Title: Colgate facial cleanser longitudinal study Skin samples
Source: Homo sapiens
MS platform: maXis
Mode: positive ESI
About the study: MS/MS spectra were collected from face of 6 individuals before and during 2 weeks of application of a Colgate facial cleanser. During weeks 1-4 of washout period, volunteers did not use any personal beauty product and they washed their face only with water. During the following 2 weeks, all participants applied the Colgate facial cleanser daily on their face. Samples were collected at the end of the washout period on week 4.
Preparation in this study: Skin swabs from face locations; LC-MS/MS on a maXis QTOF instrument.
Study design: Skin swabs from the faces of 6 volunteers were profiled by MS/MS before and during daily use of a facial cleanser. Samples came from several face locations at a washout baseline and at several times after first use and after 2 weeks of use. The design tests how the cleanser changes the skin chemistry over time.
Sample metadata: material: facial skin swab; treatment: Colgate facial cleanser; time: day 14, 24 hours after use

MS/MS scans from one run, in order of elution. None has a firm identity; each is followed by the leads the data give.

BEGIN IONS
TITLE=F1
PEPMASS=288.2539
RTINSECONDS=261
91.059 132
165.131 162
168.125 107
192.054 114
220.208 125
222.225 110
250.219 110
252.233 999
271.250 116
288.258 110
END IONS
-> Tentative composition C16H34NO3+. Estimated probability 0.81.
Annotated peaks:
  252.233 C16H30NO+ loss of 2 H2O
Structure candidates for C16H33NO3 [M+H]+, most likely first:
  Prosopinine, CCC(O)CCCCCCCC1CCC(O)C(CO)N1: 13%
  2-(hydroxymethyl)-5-undecylpyrrolidine-3,4-diol, CCCCCCCCCCCC1NC(CO)C(O)C1O: 8%
  none of these: 79%

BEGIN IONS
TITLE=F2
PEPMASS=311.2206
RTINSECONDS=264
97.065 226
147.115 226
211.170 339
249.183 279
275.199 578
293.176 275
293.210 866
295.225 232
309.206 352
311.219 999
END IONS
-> Ion C18H31O4+, likely [M+H]+ of C18H30O4; structure open.

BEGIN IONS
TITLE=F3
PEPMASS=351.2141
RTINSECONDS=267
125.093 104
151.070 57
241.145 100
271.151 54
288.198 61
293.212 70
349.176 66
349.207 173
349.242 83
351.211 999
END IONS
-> Unknown.

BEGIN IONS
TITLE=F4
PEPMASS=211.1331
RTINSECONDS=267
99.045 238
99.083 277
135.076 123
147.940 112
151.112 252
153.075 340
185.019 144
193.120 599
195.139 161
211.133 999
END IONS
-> Tentative composition C12H19O3+.

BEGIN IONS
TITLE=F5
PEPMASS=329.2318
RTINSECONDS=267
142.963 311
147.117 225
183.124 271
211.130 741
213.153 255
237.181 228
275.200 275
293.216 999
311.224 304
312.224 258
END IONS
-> Tentative composition C18H33O5+. Some main peaks are unassigned, so the spectrum may be mixed.

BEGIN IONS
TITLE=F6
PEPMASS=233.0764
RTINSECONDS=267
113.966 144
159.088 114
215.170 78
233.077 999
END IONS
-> Tentative composition C11H14NaO4+. This scan alone may not settle the call.

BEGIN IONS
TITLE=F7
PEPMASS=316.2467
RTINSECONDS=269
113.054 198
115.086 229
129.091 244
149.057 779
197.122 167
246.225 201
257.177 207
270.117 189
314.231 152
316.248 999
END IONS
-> Tentative composition C17H34NO4+. This scan alone may not settle the call. Some main peaks are unassigned, so the spectrum may be mixed.

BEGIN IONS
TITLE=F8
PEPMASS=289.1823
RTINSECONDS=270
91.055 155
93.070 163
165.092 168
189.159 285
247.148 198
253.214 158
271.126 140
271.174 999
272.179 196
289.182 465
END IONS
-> Tentative composition C15H29O3S+. This scan alone may not settle the call.

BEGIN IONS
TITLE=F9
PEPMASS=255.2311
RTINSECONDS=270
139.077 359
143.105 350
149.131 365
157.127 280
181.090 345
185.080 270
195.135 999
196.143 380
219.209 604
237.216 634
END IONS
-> Ion C16H31O2+, likely [M+H]+ of C16H30O2; structure open. Some main peaks are unassigned, so the spectrum may be mixed.

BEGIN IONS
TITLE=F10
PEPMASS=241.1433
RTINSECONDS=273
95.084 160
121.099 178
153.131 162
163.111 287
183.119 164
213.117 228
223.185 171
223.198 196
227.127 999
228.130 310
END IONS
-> Tentative composition C13H21O4+. This scan alone may not settle the call. Estimated probability 0.82.
Annotated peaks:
  227.127 C12H19O4+ loss of CH2
  163.111 C11H15O+ loss of C2H6O3
  95.084 C7H11+ loss of C6H10O4

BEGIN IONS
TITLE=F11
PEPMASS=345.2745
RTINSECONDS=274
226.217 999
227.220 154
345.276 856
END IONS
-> Tentatively CCCCCCCCCCCC(=O)NCCN(CCO)CC(=O)O or a related isomer (C18H36N2O4, [M+H]+). Class: Carboxylic acids and derivatives. Estimated probability 0.70.
Annotated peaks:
  345.276 C18H37N2O4+ precursor
  226.217 C14H28NO+ loss of C4H9NO3
Structure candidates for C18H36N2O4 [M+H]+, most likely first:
  CCCCCCCCCCCC(=O)NCCN(CCO)CC(=O)O: 70%
  none of these: 30%

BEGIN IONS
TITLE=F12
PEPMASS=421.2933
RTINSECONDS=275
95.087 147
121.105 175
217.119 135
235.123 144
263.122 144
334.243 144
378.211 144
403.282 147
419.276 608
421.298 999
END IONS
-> Tentative composition C25H41O5+.

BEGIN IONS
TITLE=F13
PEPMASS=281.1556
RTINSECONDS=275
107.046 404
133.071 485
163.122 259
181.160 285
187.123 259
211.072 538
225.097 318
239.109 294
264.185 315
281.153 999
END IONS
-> Tentative composition C19H21O2+. This scan alone may not settle the call. Some main peaks are unassigned, so the spectrum may be mixed.

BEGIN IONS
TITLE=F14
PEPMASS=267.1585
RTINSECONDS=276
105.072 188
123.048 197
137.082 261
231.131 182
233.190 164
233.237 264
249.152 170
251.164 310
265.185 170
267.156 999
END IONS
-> Ion C15H23O4+, likely [M+H]+ of C15H22O4; structure open.

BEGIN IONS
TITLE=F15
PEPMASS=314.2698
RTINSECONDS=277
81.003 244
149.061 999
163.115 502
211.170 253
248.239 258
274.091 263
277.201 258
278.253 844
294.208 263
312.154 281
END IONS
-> Composition C18H36NO3+; not identified further. This scan alone may not settle the call.
